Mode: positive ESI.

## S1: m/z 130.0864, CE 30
84.045 = 100 <C4H6NO+ loss of C2H6O>
Assignment: [M+H]+ of C6H11NO2; best candidate, uncertain: Pipecolic acid, O=C(O)C1CCCCN1. Class: Carboxylic acids and derivatives. Confidence 0.65. The spectrum may be mixed. Elutes at 855 s.
Ranked candidates for C6H11NO2 [M+H]+: Pipecolic acid, O=C(O)C1CCCCN1: 65%; other: 35%

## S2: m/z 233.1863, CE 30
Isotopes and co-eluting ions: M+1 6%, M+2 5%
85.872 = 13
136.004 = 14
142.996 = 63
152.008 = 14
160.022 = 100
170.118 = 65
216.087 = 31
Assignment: Ion formula probably C11H25N2O3+. Some main peaks are unassigned, so the spectrum may be mixed. Elutes at 856 s.

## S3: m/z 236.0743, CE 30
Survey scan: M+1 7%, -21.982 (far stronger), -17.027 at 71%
70.340 = 6
74.490 = 5
92.383 = 5
103.786 = 5
141.001 = 12 <C6H5O2S+ loss of C6H9N>
148.426 = 7
159.189 = 5
185.619 = 5
219.047 = 100 <C12H11O2S+ loss of NH3>
Assignment: Ion formula C12H14NO2S+; adduct and structure open. Confidence 0.92. Elutes at 856 s.

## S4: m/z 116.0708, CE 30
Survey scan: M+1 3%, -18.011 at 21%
70.065 = 100 <C4H8N+ loss of CH2O2>
116.071 = 31 <C5H10NO2+ precursor>
Assignment: Likely formula C5H9NO2 ([M+H]+, ion C5H10NO2+). Class: Carboxylic acids and derivatives. A better scan would help confirm this. Confidence 0.72. Elutes at 856 s.
Ranked candidates for C5H9NO2 [M+H]+: Proline, O=C(O)C1CCCN1: 32%; other: 68%

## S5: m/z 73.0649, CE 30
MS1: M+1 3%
53.039 = 3
55.055 = 100 <C4H7+ loss of H2O>
73.065 = 22 <C4H9O+ precursor>
Assignment: Ion formula C4H9O+; adduct and structure open. Confidence 1.00. Elutes at 857 s.
Ranked candidates for C4H8O [M+H]+: 2-methylpropanal, CC(C)C=O: 14%; Butanone, CCC(C)=O: 8%; Butanal, CCCC=O: 3%; other: 75%

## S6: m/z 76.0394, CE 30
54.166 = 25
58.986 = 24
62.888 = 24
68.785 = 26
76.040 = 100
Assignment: Ion formula probably C2H6NO2+. A better scan would help confirm this. Elutes at 857 s.

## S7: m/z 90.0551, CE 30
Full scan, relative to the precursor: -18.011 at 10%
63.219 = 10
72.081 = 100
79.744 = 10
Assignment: Ion formula C3H8NO2+; adduct and structure open. A better scan would help confirm this. Some main peaks are unassigned, so the spectrum may be mixed. Elutes at 858 s.

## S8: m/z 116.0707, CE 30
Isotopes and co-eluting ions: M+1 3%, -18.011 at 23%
70.065 = 100 <C4H8N+ loss of CH2O2>
116.071 = 27 <C5H10NO2+ precursor>
Assignment: Likely formula C5H9NO2 ([M+H]+, ion C5H10NO2+). Class: Carboxylic acids and derivatives. Confidence 0.81. Elutes at 860 s.
Ranked candidates for C5H9NO2 [M+H]+: Proline, O=C(O)C1CCCN1: 36%; other: 64%

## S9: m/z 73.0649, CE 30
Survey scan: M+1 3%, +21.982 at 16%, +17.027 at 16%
53.002 = 2
53.039 = 3
55.055 = 100 <C4H7+ loss of H2O>
58.359 = 2
73.065 = 28 <C4H9O+ precursor>
Assignment: Likely formula C4H8O ([M+H]+, ion C4H9O+). Class: Organooxygen compounds. Confidence 0.95. Elutes at 860 s.
Ranked candidates for C4H8O [M+H]+: Butanone, CCC(C)=O: 47%; 2-methylpropanal, CC(C)C=O: 11%; other: 42%

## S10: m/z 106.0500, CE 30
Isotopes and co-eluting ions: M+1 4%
60.045 = 100 <C2H6NO+ loss of CH2O2>
64.927 = 18
69.382 = 3
72.637 = 2
76.849 = 2
81.291 = 3
88.039 = 18 <C3H6NO2+ loss of H2O>
101.683 = 2
Assignment: [M+H]+ of C3H7NO3; best candidate, uncertain: SERINE, NC(CO)C(=O)O. Class: Carboxylic acids and derivatives. Confidence 0.62. Elutes at 860 s.
Ranked candidates for C3H7NO3 [M+H]+: SERINE, NC(CO)C(=O)O: 62%; other: 38%

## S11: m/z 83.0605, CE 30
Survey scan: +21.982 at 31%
55.055 = 15
56.050 = 20 <C3H6N+ loss of HCN>
69.916 = 3
83.060 = 100 <C4H7N2+ precursor>
Assignment: Likely formula C4H6N2 ([M+H]+, ion C4H7N2+). Confidence 0.88. Elutes at 862 s.
Ranked candidates for C4H6N2 [M+H]+: Fomepizole, Cc1cn[nH]c1: 28%; 2-Methylimidazole, Cc1ncc[nH]1: 3%; other: 69%

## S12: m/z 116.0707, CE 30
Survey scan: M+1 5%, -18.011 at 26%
70.065 = 100 <C4H8N+ pyrrolinium (proline/pyrrolidine immonium)>
116.071 = 25 <C5H10NO2+ precursor>
Assignment: [M+H]+ of C5H9NO2, probably Proline, O=C(O)C1CCCN1. Class: Carboxylic acids and derivatives. A better scan would help confirm this. Confidence 0.85. Elutes at 863 s.
Ranked candidates for C5H9NO2 [M+H]+: Proline, O=C(O)C1CCCN1: 85%; other: 15%

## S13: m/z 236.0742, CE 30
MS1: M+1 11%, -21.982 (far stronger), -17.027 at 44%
77.947 = 8
84.817 = 9
87.732 = 9
141.000 = 18 <C6H5O2S+ loss of C6H9N>
219.047 = 100 <C12H11O2S+ loss of NH3>
221.664 = 15
Assignment: Ion formula probably C12H14NO2S+. Confidence 0.89. Elutes at 863 s.

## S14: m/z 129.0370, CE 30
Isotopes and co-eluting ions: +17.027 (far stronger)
61.011 = 100 <C2H5S+ loss of C4H4O>
66.935 = 8
83.061 = 67
84.045 = 12
Assignment: [M+H]+ of C6H8OS; best candidate, uncertain: Furfuryl methyl sulfide, CSCc1ccco1. Confidence 0.64. Elutes at 863 s.
Ranked candidates for C6H8OS [M+H]+: Furfuryl methyl sulfide, CSCc1ccco1: 64%; other: 36%

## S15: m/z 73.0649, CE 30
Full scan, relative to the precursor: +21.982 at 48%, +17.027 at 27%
52.927 = 4
55.055 = 100 <C4H7+ loss of H2O>
73.065 = 21 <C4H9O+ precursor>
Assignment: Ion formula C4H9O+; adduct and structure open. Confidence 0.99. Elutes at 864 s.
Ranked candidates for C4H8O [M+H]+: 2-methylpropanal, CC(C)C=O: 14%; Butanone, CCC(C)=O: 7%; other: 79%

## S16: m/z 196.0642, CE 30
81.070 = 19 <C6H9+>
84.045 = 21 <C4H6NO+>
95.086 = 26
196.065 = 100 <C6H14NO4S+ precursor>
Assignment: Ion formula probably C6H14NO4S+. A better scan would help confirm this. Confidence 0.87. The spectrum may be mixed. Elutes at 865 s.

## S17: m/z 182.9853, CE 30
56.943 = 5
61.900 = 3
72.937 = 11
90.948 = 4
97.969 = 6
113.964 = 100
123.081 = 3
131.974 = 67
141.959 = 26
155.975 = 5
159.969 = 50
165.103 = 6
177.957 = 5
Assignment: Reads as inorganic or metal-containing ion. Confidence 0.80. Elutes at 866 s.

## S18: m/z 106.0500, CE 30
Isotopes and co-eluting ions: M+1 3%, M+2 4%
60.045 = 100 <C2H6NO+ loss of CH2O2>
64.927 = 11
88.039 = 13 <C3H6NO2+ loss of H2O>
106.050 = 4 <C3H8NO3+ precursor>
Assignment: [M+H]+ of C3H7NO3; best candidate, uncertain: SERINE, NC(CO)C(=O)O. Class: Carboxylic acids and derivatives. Confidence 0.62. Elutes at 867 s.
Ranked candidates for C3H7NO3 [M+H]+: SERINE, NC(CO)C(=O)O: 62%; other: 38%

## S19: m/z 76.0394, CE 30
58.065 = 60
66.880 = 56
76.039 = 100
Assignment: Ion formula probably C2H6NO2+. A better scan would help confirm this. Some main peaks are unassigned, so the spectrum may be mixed. Elutes at 868 s.

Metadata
Species: Arabidopsis thaliana
Acquired on: Thermo Q Exactive HF hybrid Orbitrap
Sample: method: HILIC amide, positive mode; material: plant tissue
Data set: Arabidopsis Nit1 knockout metabolomics
Accession: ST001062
